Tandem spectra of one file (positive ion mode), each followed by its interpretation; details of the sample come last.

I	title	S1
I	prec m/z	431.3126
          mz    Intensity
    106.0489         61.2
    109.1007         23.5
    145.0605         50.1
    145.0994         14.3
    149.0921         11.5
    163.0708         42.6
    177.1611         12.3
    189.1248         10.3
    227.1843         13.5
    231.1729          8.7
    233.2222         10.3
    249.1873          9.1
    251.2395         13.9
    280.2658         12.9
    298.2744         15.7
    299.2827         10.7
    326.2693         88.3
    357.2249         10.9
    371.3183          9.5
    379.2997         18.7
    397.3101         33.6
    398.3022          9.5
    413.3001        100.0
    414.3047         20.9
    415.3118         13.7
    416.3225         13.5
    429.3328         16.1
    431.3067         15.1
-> Tentative composition C22H43N2O6+. A better scan would help confirm this. It comes off at 360 s.
Peak formulas, by exact mass: 431.3067 = C22H43N2O6+ (precursor); 413.3001 = C22H41N2O5+ (H2O lost); 357.2249 = C19H33O6+ (C3H10N2 lost); 326.2693 = C19H36NO3+; 298.2744 = C18H36NO2+; 233.2222 = C12H29N2O2+; 231.1729 = C16H23O+; 163.0708 = C5H11N2O4+; 149.0921 = C5H13N2O3+; 145.0605 = C5H9N2O3+; 109.1007 = C8H13+; 106.0489 = C3H8NO3+

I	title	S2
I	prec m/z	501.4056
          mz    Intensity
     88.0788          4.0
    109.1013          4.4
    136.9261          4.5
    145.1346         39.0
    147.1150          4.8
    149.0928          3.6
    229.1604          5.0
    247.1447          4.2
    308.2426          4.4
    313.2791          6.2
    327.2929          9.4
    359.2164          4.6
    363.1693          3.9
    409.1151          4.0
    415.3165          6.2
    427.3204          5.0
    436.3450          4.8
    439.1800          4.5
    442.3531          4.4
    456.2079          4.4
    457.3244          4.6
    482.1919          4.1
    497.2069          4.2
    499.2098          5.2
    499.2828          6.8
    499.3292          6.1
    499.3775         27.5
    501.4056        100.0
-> Tentative composition C31H53N2O3+. A better scan would help confirm this. It comes off at 350 s.

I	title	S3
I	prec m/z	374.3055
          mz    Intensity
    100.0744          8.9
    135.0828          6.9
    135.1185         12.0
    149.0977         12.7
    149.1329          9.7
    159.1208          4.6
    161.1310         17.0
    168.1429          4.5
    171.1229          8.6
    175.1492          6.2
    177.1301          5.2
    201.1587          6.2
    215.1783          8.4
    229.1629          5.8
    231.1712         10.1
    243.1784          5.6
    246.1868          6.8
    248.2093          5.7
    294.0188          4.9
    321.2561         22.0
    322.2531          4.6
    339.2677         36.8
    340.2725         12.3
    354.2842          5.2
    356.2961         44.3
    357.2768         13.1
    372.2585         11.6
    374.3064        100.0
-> Ion formula C24H40NO2+; adduct and structure open. It comes off at 353 s.

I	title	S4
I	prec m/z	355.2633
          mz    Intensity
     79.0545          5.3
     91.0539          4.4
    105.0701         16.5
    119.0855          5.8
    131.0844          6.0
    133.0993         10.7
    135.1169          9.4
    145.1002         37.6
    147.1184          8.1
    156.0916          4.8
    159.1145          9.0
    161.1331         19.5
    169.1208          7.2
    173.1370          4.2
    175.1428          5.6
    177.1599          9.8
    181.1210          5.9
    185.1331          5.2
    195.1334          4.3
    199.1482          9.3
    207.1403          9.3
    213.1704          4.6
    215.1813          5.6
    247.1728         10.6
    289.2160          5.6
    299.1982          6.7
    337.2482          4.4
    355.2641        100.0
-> Low-mass fragments fit 145.1002 C11H13+, 135.1169 C10H15+, 131.0844 C10H11+, 119.0855 C9H11+, 105.0701 C8H9+, 91.0539 C7H7+, 79.0545 C6H7+. It comes off at 360 s.

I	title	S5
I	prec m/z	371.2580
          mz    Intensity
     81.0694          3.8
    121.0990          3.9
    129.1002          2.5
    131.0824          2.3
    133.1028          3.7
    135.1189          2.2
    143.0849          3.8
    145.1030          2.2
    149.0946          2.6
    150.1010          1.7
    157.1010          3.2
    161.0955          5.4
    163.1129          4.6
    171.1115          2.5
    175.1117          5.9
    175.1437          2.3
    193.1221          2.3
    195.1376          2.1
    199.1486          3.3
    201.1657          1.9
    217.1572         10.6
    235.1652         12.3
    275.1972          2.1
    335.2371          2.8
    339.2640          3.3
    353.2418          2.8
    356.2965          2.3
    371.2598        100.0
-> Mass differences fit 2 H2O to 335.2371. Low-mass fragments fit 157.1010 C12H13+, 143.0849 C11H11+, 81.0694 C6H9+. It comes off at 354 s.

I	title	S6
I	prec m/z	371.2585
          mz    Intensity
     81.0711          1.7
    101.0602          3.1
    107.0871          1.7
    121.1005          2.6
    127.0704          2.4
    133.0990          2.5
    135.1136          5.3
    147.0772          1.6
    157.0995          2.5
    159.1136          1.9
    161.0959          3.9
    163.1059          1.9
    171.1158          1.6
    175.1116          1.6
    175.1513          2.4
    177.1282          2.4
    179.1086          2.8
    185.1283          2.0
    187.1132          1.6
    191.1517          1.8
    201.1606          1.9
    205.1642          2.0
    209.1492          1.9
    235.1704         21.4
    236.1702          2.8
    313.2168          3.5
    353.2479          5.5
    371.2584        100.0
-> Ion formula C24H35O3+; adduct and structure open. A better scan would help confirm this. It comes off at 355 s.

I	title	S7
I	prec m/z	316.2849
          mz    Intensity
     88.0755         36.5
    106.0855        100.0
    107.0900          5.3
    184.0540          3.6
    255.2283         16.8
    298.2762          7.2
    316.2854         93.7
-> [M+H]+ of C18H37NO3; probably N-[2-(2-hydroxyethoxy)ethyl]tetradecanamide, CCCCCCCCCCCCCC(=O)NCCOCCO or a near isomer. Class: Fatty Acyls. A better scan would help confirm this. It comes off at 361 s.
Peak formulas, by exact mass: 316.2854 = C18H38NO3+ (precursor); 106.0855 = C4H12NO2+; 88.0755 = C4H10NO+
Ranked candidates for C18H37NO3 [M+H]+: N-[2-(2-hydroxyethoxy)ethyl]tetradecanamide, CCCCCCCCCCCCCC(=O)NCCOCCO, p=0.74; none of these, p=0.26

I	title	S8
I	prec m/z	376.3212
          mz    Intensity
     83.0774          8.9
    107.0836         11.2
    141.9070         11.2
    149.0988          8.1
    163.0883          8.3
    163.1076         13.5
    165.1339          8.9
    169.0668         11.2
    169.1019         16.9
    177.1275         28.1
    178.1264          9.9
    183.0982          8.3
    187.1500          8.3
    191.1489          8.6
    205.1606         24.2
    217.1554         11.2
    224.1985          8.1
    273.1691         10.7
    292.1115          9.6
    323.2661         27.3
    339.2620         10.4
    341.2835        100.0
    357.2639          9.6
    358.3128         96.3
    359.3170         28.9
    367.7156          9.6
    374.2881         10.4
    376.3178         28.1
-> Ion formula C24H42NO2+; adduct and structure open. It comes off at 347 s.

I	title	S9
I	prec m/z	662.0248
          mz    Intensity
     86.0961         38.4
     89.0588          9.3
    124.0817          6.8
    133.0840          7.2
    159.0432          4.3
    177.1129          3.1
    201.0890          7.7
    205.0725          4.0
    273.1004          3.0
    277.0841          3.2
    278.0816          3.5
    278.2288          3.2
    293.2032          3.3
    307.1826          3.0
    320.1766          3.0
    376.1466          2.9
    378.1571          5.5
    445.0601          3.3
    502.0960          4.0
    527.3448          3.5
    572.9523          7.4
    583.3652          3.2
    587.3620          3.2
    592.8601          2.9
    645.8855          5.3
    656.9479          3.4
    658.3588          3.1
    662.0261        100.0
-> Low-mass fragments fit 89.0588 C4H9O2+, 86.0961 C5H12N+. It comes off at 362 s.

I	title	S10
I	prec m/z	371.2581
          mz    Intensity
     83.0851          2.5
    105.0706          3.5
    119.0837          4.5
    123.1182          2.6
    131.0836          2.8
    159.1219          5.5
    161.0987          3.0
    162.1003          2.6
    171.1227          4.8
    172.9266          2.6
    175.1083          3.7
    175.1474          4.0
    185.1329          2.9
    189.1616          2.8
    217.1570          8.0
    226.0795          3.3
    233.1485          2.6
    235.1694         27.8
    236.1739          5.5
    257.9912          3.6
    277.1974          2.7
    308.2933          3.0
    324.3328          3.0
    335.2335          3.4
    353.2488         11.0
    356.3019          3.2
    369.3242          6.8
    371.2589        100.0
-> Ion formula C24H35O3+; adduct and structure open. It comes off at 356 s.

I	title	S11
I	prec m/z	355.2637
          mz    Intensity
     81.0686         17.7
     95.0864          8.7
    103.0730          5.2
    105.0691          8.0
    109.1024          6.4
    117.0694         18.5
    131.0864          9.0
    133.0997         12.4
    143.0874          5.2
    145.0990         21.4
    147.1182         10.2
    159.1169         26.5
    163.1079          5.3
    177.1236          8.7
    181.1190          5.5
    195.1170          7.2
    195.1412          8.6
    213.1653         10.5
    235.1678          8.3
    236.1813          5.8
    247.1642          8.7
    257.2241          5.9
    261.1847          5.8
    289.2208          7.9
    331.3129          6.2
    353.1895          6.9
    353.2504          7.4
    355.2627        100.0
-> Ion formula C24H35O2+; adduct and structure open. It comes off at 350 s.

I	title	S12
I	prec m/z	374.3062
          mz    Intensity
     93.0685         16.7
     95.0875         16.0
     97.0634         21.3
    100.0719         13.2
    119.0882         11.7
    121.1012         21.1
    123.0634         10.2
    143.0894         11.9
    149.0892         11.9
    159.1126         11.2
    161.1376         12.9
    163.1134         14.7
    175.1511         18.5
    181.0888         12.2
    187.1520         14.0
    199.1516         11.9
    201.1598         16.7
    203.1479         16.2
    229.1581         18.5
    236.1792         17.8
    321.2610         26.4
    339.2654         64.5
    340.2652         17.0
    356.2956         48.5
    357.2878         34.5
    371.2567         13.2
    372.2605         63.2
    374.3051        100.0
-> Ion formula C24H40NO2+; adduct and structure open. A better scan would help confirm this. It comes off at 354 s.

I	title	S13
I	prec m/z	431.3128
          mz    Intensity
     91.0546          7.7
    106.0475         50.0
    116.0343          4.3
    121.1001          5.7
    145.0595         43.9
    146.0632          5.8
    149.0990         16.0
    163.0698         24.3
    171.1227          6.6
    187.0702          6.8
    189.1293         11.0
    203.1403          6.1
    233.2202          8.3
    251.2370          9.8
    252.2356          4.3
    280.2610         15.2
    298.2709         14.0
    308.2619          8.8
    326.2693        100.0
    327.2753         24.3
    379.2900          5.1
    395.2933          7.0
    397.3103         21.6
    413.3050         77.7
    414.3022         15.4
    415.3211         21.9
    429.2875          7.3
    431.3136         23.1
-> Tentative composition C22H43N2O6+. A better scan would help confirm this. It comes off at 358 s.

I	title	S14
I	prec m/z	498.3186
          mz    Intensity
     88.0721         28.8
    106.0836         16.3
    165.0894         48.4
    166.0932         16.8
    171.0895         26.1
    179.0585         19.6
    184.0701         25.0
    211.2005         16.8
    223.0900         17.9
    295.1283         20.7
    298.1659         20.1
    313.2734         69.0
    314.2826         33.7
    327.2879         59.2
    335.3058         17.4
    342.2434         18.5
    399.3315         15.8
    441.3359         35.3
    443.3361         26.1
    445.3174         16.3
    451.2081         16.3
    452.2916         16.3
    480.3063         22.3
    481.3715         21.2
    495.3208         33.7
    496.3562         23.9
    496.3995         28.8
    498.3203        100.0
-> Mass differences fit H2O to 480.3063. It comes off at 353 s.

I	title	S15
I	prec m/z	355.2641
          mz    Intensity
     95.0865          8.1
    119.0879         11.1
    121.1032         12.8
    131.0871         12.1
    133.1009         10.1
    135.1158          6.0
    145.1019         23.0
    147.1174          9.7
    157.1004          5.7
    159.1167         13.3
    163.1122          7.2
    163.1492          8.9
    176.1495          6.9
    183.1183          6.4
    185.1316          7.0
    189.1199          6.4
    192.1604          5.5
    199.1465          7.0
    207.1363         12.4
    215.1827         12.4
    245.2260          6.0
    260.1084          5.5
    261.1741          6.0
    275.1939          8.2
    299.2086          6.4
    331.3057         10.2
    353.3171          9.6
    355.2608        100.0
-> Ion formula C24H35O2+; adduct and structure open. A better scan would help confirm this. It comes off at 361 s.

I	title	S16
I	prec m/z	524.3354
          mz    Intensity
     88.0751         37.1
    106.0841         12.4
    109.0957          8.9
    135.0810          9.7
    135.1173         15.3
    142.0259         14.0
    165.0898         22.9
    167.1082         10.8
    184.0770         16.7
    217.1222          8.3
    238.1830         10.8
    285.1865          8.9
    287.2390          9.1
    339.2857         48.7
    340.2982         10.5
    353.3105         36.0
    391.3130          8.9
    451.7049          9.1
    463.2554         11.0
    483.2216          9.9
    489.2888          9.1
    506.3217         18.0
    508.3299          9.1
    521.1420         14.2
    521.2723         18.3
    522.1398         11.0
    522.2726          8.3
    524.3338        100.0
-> Tentative composition C25H51NO8P+. A better scan would help confirm this. It comes off at 361 s.

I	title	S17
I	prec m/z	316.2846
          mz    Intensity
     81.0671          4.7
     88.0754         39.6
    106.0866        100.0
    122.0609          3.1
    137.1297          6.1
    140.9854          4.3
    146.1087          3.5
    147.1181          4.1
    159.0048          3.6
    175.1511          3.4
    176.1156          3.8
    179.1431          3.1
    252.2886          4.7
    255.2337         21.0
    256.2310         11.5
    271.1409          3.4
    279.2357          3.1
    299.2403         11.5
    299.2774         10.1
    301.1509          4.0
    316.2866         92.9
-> Ranked ion formulas (unconfirmed): C18H38NO3+, score 0.57. If right, neutral C18H37NO3, [M+H]+. Assuming C18H38NO3+: fragment formulas: 106.0866 C4H12NO2+, 88.0754 C4H10NO+. It comes off at 362 s.

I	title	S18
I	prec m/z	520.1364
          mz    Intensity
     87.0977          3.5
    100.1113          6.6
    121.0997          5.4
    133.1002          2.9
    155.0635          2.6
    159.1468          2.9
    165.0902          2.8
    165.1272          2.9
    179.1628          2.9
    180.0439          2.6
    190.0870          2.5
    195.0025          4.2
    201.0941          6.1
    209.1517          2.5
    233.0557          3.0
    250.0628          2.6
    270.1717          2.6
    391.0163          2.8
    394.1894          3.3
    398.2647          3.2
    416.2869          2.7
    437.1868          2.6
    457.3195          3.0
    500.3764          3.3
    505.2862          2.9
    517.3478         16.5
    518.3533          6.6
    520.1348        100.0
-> Low-mass fragments fit 165.1272 C11H17O+, 133.1002 C10H13+, 100.1113 C6H14N+. It comes off at 363 s.

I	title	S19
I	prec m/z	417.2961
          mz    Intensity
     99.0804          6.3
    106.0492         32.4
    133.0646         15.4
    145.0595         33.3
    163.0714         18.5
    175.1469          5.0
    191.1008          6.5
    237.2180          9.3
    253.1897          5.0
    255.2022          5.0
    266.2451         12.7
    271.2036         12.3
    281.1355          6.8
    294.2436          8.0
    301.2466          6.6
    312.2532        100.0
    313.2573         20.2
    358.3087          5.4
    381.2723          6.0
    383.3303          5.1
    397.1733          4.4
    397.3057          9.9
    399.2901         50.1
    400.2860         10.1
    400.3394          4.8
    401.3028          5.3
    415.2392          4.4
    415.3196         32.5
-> Likely formula C21H40N2O6 ([M+H]+, ion C21H41N2O6+). A better scan would help confirm this. It comes off at 346 s.
Peak formulas, by exact mass: 381.2723 = C21H37N2O4+ (2 H2O lost); 312.2532 = C18H34NO3+; 301.2466 = C16H33N2O3+; 271.2036 = C19H27O+; 253.1897 = C14H25N2O2+; 175.1469 = C13H19+; 163.0714 = C5H11N2O4+; 145.0595 = C5H9N2O3+; 133.0646 = C9H9O+; 106.0492 = C3H8NO3+; 99.0804 = C6H11O+
Ranked candidates for C21H40N2O6 [M+H]+: CCCCCCCCCCCCCC(O)CC(=O)NCC(=O)NC(CO)C(=O)O (in silico), p=0.13; CC(C)CCCCCCCCCCC(O)CC(=O)NCC(=O)NC(CO)C(=O)O (in silico), p=0.03; none of these, p=0.84

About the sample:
Organism or sample type: Homo sapiens
Instrument: maXis impact HD
Material: stool (fecal swab)
Extract: 90% ethanol-water
Method: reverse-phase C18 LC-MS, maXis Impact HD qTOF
Title: American Gut Phase 1 - Metabolomics
